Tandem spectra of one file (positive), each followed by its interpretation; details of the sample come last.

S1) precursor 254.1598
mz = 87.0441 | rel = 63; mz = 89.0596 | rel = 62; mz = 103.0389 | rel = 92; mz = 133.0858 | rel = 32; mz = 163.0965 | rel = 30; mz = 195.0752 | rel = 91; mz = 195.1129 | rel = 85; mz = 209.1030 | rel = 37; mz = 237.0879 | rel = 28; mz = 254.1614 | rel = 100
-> Precursor loses C2H7N to 209.1030, C3H9NO2 to 163.0965. Low-mass fragments fit 163.0965 C7H15O4+, 133.0858 C6H13O3+, 89.0596 C4H9O2+. Commonly read as 133.0858 (polyethylene glycol unit), 89.0596 (polyethylene glycol unit), though other structures fit. Formula: undetermined. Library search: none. Eluted at 0.5 min.

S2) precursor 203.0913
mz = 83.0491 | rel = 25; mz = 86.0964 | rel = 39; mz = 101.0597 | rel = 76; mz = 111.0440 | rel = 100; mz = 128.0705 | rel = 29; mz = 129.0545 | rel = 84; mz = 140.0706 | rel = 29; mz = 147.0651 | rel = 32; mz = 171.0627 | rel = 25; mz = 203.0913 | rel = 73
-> Low-mass fragments fit 147.0651 C6H11O4+, 140.0706 C7H10NO2+, 129.0545 C6H9O3+, 128.0705 C6H10NO2+, 111.0440 C6H7O2+, 101.0597 C5H9O2+, 83.0491 C5H7O+. Formula: undetermined. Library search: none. Eluted at 0.5 min.

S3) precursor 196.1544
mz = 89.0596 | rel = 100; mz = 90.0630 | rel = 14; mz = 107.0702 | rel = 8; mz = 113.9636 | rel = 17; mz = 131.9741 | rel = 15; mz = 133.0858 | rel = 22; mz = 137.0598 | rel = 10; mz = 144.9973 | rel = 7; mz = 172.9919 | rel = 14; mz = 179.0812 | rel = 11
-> Tentatively 2-[2-(2-Ethoxyethoxy)ethoxy]ethanol, CCOCCOCCOCCO (C8H18O4, [M+NH4]+). Eluted at 0.5 min.
Peak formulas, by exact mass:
133.0858: C6H13O3+ (C2H9NO lost)
107.0702: C4H11O3+ (C4H11NO lost)
89.0596: C4H9O2+ (C4H13NO2 lost)
Candidates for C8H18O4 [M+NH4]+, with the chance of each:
2-[2-(2-Ethoxyethoxy)ethoxy]ethanol, CCOCCOCCOCCO 51%
none of these 49%

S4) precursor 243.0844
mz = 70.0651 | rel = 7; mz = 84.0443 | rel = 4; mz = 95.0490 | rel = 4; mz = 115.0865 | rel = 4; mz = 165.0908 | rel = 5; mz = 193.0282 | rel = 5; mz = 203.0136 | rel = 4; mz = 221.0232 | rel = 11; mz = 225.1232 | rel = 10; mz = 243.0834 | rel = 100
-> Low-mass fragments fit 95.0490 C6H7O+, 84.0443 C4H6NO+, 70.0651 C4H8N+. Commonly read as 84.0443 (glutamate or glutamine fragment), 70.0651 (proline immonium), though other structures fit. Formula: undetermined. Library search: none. Eluted at 0.5 min.

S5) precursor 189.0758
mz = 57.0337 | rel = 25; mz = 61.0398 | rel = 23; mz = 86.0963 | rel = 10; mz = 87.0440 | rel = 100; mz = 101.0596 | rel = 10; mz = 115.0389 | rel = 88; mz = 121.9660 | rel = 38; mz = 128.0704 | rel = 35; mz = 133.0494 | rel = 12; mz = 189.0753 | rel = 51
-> Precursor loses C5H8O4 to 57.0337. Low-mass fragments fit 133.0494 C5H9O4+, 128.0704 C6H10NO2+, 115.0389 C5H7O3+, 101.0596 C5H9O2+, 87.0440 C4H7O2+, 57.0337 C3H5O+. Formula: undetermined. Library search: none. Eluted at 0.5 min.

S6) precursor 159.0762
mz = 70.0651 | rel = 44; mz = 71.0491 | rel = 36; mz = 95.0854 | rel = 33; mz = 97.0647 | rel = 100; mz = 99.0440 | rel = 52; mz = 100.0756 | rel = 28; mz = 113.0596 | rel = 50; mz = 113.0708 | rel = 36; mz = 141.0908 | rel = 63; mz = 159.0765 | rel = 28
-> Ion C6H11N2O3+, likely [M+H]+ of C6H10N2O3; structure open. Eluted at 0.5 min.

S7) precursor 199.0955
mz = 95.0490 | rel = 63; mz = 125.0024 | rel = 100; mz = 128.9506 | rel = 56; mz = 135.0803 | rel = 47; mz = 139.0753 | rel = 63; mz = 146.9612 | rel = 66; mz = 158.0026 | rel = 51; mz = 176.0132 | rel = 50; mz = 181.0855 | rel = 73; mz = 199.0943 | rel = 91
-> Precursor loses H2O to 181.0855, C2H4O2 to 139.0753, CH2O2 + H2O to 135.0803. Low-mass fragments fit 139.0753 C8H11O2+, 135.0803 C9H11O+, 95.0490 C6H7O+. Formula: undetermined. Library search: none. Eluted at 0.5 min.

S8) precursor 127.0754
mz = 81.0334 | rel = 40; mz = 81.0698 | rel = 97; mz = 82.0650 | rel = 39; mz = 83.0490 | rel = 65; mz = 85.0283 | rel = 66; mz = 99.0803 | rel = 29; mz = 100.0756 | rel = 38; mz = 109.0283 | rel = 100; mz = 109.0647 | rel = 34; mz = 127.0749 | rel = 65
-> Ion C7H11O2+, likely [M+H]+ of C7H10O2; structure open. Eluted at 0.5 min.
Peak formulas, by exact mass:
127.0749: precursor
109.0647: C7H9O+ (H2O lost)
99.0803: C6H11O+ (CO lost)
85.0283: C4H5O2+ (C3H6 lost)
83.0490: C5H7O+ (C2H4O lost)
81.0698: C6H9+ (CH2O2 lost)
81.0334: C5H5O+ (C2H6O lost)

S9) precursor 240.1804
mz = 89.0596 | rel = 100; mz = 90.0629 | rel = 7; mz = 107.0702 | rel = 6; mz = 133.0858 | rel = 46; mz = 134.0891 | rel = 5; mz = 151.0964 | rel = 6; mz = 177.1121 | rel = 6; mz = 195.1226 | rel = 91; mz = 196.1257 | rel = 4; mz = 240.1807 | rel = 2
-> Likely 3,6,9,12-Tetraoxatetradecan-1-ol, CCOCCOCCOCCOCCO (C10H22O5, [M+NH4]+). Eluted at 0.6 min.
Peak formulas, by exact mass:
240.1807: precursor
195.1226: C8H19O5+ (C2H7N lost)
177.1121: C8H17O4+ (C2H9NO lost)
151.0964: C6H15O4+ from *OCCOCCOCCO
107.0702: C4H11O3+ from *OCCOCCO
89.0596: C4H9O2+ (C6H17NO3 lost)
Candidates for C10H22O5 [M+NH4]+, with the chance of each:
3,6,9,12-Tetraoxatetradecan-1-ol, CCOCCOCCOCCOCCO 73%
none of these 27%

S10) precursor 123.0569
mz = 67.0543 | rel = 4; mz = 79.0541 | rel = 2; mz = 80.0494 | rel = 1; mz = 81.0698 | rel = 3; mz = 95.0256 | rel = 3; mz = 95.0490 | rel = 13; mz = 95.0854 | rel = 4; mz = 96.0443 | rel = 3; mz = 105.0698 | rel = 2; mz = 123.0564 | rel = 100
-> Precursor loses C2H4 to 95.0256. Low-mass fragments fit 96.0443 C5H6NO+, 95.0490 C6H7O+, 80.0494 C5H6N+, 79.0541 C6H7+, 67.0543 C5H7+. Formula: undetermined. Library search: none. Eluted at 0.6 min.

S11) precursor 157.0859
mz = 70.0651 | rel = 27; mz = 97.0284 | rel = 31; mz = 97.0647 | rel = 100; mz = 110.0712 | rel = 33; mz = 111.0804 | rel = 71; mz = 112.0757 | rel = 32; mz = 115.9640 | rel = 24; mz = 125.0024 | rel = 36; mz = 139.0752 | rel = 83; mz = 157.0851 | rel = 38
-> Precursor loses H2O to 139.0752, CH2O2 to 111.0804, C2H4O2 to 97.0647. Low-mass fragments fit 139.0752 C8H11O2+, 112.0757 C6H10NO+, 111.0804 C7H11O+, 110.0712 C5H8N3+, 97.0647 C6H9O+, 97.0284 C5H5O2+. Commonly read as 110.0712 (histidine immonium), though other structures fit. Formula: undetermined. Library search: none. Eluted at 0.6 min.

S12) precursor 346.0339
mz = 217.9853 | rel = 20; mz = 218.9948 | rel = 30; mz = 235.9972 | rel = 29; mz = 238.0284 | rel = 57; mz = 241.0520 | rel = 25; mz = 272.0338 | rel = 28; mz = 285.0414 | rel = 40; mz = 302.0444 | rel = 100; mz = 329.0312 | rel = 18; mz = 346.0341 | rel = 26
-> Likely iron adduct ion: FeC12H18O8+. Eluted at 0.6 min.

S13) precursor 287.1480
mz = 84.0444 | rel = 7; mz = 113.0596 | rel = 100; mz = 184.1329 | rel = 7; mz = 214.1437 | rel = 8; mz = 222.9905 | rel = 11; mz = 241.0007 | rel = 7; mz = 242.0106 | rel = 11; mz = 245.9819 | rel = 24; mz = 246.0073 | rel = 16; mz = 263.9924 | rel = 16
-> Ion C14H23O6+, likely [M+H]+ of C14H22O6; structure open. Eluted at 0.6 min.
Peak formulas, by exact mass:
113.0596: C6H9O2+ (C8H14O4 lost)
Candidates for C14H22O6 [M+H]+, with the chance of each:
C=C(C)C(=O)OCCOCCOCCOC(=O)C(=C)C 44%
none of these 56%

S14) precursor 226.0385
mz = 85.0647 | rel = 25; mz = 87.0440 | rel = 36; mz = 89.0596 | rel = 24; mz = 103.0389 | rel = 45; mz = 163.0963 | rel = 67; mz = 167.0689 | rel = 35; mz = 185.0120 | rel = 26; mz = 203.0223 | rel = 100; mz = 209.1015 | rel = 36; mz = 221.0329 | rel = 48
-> Low-mass fragments fit 103.0389 C4H7O3+, 89.0596 C4H9O2+, 87.0440 C4H7O2+, 85.0647 C5H9O+. Commonly read as 89.0596 (polyethylene glycol unit), though other structures fit. Formula: undetermined. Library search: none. Eluted at 0.6 min.

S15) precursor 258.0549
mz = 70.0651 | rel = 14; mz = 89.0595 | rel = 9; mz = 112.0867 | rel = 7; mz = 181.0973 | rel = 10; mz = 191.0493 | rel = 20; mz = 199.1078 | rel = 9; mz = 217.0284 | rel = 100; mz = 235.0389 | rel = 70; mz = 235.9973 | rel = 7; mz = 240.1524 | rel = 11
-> Low-mass fragments fit 112.0867 C5H10N3+, 89.0595 C4H9O2+, 70.0651 C4H8N+. Formula: undetermined. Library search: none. Eluted at 0.6 min.

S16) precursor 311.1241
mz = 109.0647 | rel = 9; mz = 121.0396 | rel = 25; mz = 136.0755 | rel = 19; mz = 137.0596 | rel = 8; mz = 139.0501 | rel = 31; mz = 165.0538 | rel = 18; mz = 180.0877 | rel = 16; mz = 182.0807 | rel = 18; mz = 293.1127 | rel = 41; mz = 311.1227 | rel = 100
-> Tentatively Glutamyltyrosine, NC(CCC(=O)NC(Cc1ccc(O)cc1)C(=O)O)C(=O)O or a related isomer (C14H18N2O6, [M+H]+). This scan alone may not settle the call. Eluted at 0.6 min.
Peak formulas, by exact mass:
311.1227: precursor
293.1127: C14H17N2O5+ (H2O lost)
182.0807: C9H12NO3+ (C5H7NO3 lost)
165.0538: C9H9O3+ (C5H10N2O3 lost)
139.0501: C6H7N2O2+ (C8H12O4 lost)
137.0596: C8H9O2+ (C6H10N2O4 lost)
136.0755: C8H10NO+ (C6H9NO5 lost)
121.0396: C6H5N2O+ (C8H14O5 lost)
109.0647: C7H9O+
Candidates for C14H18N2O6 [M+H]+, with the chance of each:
Glutamyltyrosine, NC(CCC(=O)NC(Cc1ccc(O)cc1)C(=O)O)C(=O)O 38%
none of these 62%

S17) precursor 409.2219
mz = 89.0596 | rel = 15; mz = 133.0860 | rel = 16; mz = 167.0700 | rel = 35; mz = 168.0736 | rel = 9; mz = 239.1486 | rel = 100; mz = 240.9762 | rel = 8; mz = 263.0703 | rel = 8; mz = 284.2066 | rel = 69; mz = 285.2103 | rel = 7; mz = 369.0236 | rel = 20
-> Low-mass fragments fit 133.0860 C6H13O3+, 89.0596 C4H9O2+. Commonly read as 133.0860 (polyethylene glycol unit), though other structures fit. Formula: undetermined. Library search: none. Eluted at 0.6 min.

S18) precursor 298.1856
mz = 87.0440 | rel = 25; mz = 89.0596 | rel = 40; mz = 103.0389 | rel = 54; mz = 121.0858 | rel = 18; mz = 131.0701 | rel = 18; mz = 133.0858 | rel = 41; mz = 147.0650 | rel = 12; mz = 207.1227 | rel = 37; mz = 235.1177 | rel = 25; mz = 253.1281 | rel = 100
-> Ion formula probably C12H28NO7+. Eluted at 0.6 min.
Peak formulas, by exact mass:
253.1281: C10H21O7+ (C2H7N lost)
235.1177: C10H19O6+ (C2H9NO lost)
207.1227: C9H19O5+ (C3H9NO2 lost)
147.0650: C6H11O4+ (C6H17NO3 lost)
133.0858: C6H13O3+ (C6H15NO4 lost)
131.0701: C6H11O3+ (C6H17NO4 lost)
121.0858: C5H13O3+ (C7H15NO4 lost)
103.0389: C4H7O3+ (C8H21NO4 lost)
89.0596: C4H9O2+
87.0440: C4H7O2+

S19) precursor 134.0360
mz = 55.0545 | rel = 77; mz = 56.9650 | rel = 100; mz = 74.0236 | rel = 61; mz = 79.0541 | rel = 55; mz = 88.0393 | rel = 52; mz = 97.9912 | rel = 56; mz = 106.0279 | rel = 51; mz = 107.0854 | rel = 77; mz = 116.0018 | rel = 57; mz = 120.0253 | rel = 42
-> Low-mass fragments fit 55.0545 C4H7+. Formula: undetermined. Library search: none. Eluted at 0.6 min.

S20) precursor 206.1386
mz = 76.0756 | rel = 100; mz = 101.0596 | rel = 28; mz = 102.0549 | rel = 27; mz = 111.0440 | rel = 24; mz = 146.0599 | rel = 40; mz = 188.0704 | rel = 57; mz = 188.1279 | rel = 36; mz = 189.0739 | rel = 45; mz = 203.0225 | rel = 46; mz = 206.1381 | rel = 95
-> Tentatively Dexpanthenol, CC(C)(CO)C(O)C(=O)NCCCO or a related isomer (C9H19NO4, [M+H]+). Eluted at 0.6 min.
Peak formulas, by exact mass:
206.1381: precursor
188.1279: C9H18NO3+ (H2O lost)
111.0440: C6H7O2+ (C3H13NO2 lost)
102.0549: C4H8NO2+ (C5H12O2 lost)
101.0596: C5H9O2+ (C4H11NO2 lost)
76.0756: C3H10NO+ (C6H10O3 lost)
Candidates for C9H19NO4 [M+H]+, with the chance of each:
Dexpanthenol, CC(C)(CO)C(O)C(=O)NCCCO 25%
none of these 75%

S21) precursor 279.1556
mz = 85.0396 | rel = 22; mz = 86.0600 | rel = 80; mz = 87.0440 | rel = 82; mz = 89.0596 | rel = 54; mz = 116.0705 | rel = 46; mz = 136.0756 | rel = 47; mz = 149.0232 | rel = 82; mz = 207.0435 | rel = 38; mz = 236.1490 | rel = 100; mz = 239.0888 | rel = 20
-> Precursor loses HNCO to 236.1490. Low-mass fragments fit 116.0705 C5H10NO2+, 89.0596 C4H9O2+, 87.0440 C4H7O2+, 86.0600 C4H8NO+, 85.0396 C3H5N2O+. Commonly read as 89.0596 (polyethylene glycol unit), though other structures fit. Formula: undetermined. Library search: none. Eluted at 0.6 min.

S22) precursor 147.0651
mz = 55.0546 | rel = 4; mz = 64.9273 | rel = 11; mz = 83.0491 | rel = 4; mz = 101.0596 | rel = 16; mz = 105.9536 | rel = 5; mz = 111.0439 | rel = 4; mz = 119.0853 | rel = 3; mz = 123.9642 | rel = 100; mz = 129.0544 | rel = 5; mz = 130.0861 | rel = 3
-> The ion is C6H11O4+. Some main peaks are unassigned, so the spectrum may be mixed. Eluted at 0.6 min.

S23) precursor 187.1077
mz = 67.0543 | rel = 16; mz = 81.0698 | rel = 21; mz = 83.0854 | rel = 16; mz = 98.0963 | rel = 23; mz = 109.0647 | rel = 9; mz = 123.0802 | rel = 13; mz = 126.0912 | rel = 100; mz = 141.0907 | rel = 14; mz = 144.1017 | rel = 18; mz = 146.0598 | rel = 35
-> Ion C8H15N2O3+, likely [M+H]+ of C8H14N2O3; structure open. Eluted at 0.7 min.
Peak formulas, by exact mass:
144.1017: C7H14NO2+ (HNCO lost)
126.0912: C7H12NO+ (CH3NO2 lost)
109.0647: C7H9O+ (CH6N2O2 lost)
98.0963: C6H12N+ (C2H3NO3 lost)
83.0854: C6H11+ (C2H4N2O3 lost)
81.0698: C6H9+ (C2H6N2O3 lost)
67.0543: C5H7+ (C3H8N2O3 lost)

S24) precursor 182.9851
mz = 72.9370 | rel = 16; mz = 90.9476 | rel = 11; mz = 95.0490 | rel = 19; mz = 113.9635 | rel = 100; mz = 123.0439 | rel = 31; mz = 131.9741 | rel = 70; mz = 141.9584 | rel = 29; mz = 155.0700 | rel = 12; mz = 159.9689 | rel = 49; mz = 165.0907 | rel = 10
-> Likely iron adduct ion: FeC5H7N2O2+. Eluted at 0.7 min.

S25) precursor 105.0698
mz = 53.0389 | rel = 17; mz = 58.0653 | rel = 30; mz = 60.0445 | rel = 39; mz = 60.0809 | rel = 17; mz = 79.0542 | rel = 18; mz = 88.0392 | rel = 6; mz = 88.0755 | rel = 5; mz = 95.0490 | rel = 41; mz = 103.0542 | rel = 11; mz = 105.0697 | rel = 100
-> The ion is C8H9+. This scan alone may not settle the call. Eluted at 0.7 min.

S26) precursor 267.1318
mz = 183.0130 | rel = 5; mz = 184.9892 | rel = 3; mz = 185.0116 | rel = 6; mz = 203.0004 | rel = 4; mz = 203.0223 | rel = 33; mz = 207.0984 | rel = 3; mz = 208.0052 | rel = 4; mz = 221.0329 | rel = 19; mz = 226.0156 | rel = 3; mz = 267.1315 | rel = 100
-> Ion formula probably C11H20N2NaO4+. Another ion of the same compound would help confirm this. Eluted at 0.7 min.

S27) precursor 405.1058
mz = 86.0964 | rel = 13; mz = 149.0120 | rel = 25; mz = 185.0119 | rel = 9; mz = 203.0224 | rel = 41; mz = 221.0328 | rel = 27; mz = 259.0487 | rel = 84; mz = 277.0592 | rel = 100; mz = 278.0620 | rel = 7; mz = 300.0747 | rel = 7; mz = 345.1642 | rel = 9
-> Precursor loses C6H10O4 to 259.0487. Low-mass fragments fit 86.0964 C5H12N+. Formula: undetermined. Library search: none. Eluted at 0.7 min.

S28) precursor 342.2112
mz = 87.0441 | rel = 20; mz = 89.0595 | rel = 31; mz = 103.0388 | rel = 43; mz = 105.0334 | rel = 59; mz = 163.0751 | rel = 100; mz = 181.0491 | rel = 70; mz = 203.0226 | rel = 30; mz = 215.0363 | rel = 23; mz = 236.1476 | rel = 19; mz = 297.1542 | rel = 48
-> Ion C14H32NO8+, likely [M+NH4]+ of C14H28O8; structure open. This scan alone may not settle the call. Eluted at 0.7 min.
Peak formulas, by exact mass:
297.1542: C12H25O8+ (C2H7N lost)
181.0491: C9H9O4+ (C5H23NO4 lost)
163.0751: C10H11O2+ (C4H21NO6 lost)
105.0334: C7H5O+
103.0388: C4H7O3+
89.0595: C4H9O2+
87.0441: C4H7O2+

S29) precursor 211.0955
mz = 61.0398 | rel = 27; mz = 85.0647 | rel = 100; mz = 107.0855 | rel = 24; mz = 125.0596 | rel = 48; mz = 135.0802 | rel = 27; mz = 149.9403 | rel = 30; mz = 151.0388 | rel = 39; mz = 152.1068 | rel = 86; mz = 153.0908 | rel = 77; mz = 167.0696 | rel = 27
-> Low-mass fragments fit 135.0802 C9H11O+, 125.0596 C7H9O2+, 107.0855 C8H11+, 85.0647 C5H9O+. Formula: undetermined. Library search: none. Eluted at 0.7 min.

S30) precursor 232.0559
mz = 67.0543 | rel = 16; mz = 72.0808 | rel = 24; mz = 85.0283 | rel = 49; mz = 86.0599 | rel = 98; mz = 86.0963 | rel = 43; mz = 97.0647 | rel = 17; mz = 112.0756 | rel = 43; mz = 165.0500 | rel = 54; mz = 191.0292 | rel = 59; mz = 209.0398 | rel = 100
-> Formula: undetermined. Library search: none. Eluted at 0.7 min.

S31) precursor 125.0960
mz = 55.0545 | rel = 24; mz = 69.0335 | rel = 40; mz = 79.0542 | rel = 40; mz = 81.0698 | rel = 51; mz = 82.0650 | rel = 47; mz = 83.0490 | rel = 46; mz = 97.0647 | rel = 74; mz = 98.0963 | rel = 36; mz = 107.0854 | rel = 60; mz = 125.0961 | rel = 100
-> Ion C8H13O+, likely [M+H]+ of C8H12O; structure open. Eluted at 0.7 min.
Peak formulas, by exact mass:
125.0961: precursor
107.0854: C8H11+ (H2O lost)
97.0647: C6H9O+ (C2H4 lost)
83.0490: C5H7O+ (C3H6 lost)
81.0698: C6H9+ (C2H4O lost)
79.0542: C6H7+ (C2H6O lost)
69.0335: C4H5O+ (C4H8 lost)
55.0545: C4H7+ (C4H6O lost)
Candidates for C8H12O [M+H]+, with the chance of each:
5-ethyl-4-methylcyclopent-2-en-1-one, CCC1C(=O)C=CC1C 8%
2,3-Dimethyl-2-cyclohexen-1-one, CC1=C(C)C(=O)CCC1 7%
none of these 85%

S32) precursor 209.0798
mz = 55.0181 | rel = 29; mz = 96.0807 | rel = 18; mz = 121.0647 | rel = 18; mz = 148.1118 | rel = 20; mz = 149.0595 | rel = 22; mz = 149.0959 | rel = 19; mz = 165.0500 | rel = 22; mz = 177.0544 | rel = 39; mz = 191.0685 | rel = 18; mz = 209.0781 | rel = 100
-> Precursor loses H2O to 191.0685, CH4O to 177.0544, C2H4O2 to 149.0595. Low-mass fragments fit 149.0959 C10H13O+, 121.0647 C8H9O+, 55.0181 C3H3O+. Formula: undetermined. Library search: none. Eluted at 0.7 min.

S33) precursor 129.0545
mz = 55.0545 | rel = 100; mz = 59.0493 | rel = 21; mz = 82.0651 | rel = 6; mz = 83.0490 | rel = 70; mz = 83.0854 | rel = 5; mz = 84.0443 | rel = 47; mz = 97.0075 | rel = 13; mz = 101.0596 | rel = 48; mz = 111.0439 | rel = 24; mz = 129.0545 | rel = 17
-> Ion C6H9O3+, likely [M+H]+ of C6H8O3; structure open. Eluted at 0.7 min.
Peak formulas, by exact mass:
129.0545: precursor
111.0439: C6H7O2+ (H2O lost)
101.0596: C5H9O2+ (CO lost)
83.0490: C5H7O+ (CH2O2 lost)
59.0493: C3H7O+ (C3H2O2 lost)
55.0545: C4H7+ (C2H2O3 lost)
Candidates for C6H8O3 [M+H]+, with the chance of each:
Oxepane-2,7-dione, O=C1CCCCC(=O)O1 14%
none of these 86%

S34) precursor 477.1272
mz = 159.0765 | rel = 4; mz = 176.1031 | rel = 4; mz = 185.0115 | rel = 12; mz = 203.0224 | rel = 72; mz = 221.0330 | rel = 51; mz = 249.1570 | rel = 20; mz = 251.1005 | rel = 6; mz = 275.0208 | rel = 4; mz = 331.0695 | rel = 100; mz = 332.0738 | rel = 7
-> Likely metal adduct ion. Eluted at 0.7 min.

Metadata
Source given for the study: built environment
Mass spectrometer: Q Exactive
Material: metal surface swab
Method: C18 positive ESI Q Exactive Plus
Extract: 50% ethanol
Setting: research building
Surface location: door_handle_lab
Title: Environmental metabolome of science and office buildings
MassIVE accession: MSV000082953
